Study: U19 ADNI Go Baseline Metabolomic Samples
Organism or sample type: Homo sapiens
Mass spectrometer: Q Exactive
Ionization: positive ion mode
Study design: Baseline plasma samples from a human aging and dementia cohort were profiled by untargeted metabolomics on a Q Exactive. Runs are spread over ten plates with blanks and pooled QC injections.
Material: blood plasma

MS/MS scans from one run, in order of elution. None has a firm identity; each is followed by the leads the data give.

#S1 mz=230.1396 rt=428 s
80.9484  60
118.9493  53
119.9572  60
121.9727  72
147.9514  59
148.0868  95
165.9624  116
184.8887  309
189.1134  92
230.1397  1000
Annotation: Ion formula probably C12H16N5+. This spectrum alone may not be enough to confirm it.

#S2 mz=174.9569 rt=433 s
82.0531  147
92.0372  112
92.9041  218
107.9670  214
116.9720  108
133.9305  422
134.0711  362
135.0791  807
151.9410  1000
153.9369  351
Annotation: Reads as inorganic or metal-containing ion. A better scan would help confirm this.

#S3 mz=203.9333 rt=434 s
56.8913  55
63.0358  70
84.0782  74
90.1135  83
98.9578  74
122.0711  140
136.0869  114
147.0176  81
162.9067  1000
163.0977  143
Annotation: Reads as inorganic or metal-containing ion. A better scan would help confirm this.

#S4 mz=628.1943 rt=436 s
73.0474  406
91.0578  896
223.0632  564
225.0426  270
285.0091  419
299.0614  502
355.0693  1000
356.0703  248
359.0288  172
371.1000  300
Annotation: Reads as siloxane background ion.

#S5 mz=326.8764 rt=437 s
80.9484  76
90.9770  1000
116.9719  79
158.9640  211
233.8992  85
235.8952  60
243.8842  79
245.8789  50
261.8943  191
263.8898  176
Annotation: Reads as inorganic or metal-containing ion.

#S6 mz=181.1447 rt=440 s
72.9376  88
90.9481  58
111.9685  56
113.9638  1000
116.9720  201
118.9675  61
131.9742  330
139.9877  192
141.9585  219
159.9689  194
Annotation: Ion formula probably C9H17N4+. This spectrum alone may not be enough to confirm it. Some main peaks are unassigned, so the spectrum may be mixed.

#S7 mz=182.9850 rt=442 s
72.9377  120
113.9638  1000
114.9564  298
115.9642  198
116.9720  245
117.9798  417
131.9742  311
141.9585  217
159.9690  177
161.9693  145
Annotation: Reads as inorganic or metal-containing ion.

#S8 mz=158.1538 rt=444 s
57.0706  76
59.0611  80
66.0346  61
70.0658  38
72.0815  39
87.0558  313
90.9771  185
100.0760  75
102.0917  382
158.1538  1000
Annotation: Likely formula C9H19NO ([M+H]+, ion C9H20NO+).
